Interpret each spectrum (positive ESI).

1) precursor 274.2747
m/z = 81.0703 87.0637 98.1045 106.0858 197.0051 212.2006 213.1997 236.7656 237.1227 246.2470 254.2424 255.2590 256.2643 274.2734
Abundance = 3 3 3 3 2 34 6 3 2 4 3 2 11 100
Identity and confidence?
Tentative composition C16H36NO2+. RT = 317 s.
Peak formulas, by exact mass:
274.2734 precursor
256.2643 C16H34NO+ loss of H2O
212.2006 C13H26NO+ loss of C3H10O
106.0858 C4H12NO2+
81.0703 C6H9+

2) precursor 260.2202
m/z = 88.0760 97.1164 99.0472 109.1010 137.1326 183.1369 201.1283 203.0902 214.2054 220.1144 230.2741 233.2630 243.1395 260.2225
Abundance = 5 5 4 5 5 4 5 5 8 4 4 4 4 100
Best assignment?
Tentative composition C14H30NO3+. A better scan would help confirm this. RT = 252 s

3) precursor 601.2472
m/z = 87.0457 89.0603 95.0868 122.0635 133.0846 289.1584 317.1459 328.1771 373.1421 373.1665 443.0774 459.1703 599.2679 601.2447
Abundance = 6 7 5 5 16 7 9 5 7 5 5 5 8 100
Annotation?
Low-mass fragments fit 89.0603 C4H9O2+. No confident formula. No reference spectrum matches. RT = 251 s

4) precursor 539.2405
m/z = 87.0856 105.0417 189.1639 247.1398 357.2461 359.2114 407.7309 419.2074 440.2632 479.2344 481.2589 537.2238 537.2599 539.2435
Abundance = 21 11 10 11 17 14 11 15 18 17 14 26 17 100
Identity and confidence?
No confident formula. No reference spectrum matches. RT = 302 s

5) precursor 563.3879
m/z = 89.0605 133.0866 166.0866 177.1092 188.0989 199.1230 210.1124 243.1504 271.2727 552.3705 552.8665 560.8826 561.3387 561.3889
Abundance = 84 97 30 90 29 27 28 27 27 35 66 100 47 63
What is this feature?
Low-mass fragments fit 89.0605 C4H9O2+. No confident formula. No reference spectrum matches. RT = 405 s

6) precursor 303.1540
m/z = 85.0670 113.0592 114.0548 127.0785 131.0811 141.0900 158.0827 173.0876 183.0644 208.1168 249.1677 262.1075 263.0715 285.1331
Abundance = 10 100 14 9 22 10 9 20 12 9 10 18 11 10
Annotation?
Low-mass fragments fit 114.0548 C5H8NO2+. Ranked ion formulas (unconfirmed): C13H23N2O6+, score 0.13. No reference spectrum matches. RT = 130 s

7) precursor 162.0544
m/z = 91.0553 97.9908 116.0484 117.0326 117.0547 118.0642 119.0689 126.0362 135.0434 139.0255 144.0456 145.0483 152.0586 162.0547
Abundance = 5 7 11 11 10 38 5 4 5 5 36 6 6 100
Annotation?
Ion formula C9H8NO2+; adduct and structure open. A better scan would help confirm this. RT = 185 s

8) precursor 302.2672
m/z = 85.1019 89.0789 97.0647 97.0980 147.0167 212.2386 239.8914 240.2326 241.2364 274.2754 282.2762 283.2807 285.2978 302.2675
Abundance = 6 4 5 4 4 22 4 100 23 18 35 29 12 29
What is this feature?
Ion formula C17H36NO3+; adduct and structure open. A better scan would help confirm this. RT = 361 s

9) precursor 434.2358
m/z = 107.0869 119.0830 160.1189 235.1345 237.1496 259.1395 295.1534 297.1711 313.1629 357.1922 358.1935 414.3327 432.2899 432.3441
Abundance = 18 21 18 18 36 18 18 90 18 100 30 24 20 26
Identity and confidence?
Tentative composition C20H36NO9+. A better scan would help confirm this. RT = 265 s

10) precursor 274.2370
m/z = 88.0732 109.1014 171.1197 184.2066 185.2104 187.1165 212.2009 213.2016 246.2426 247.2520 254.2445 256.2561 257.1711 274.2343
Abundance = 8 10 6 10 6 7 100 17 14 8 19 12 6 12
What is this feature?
Losses from the precursor: CO to 246.2426. Ranked ion formulas (unconfirmed): C15H32NO3+, score 0.45. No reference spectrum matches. RT = 318 s

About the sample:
Source: Homo sapiens
MS platform: maXis impact HD
Sample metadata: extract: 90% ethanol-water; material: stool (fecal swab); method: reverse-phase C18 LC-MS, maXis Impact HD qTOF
Dataset: American Gut Phase 1 - Metabolomics
Keywords: human, stool, fecal, metabolome
Accession: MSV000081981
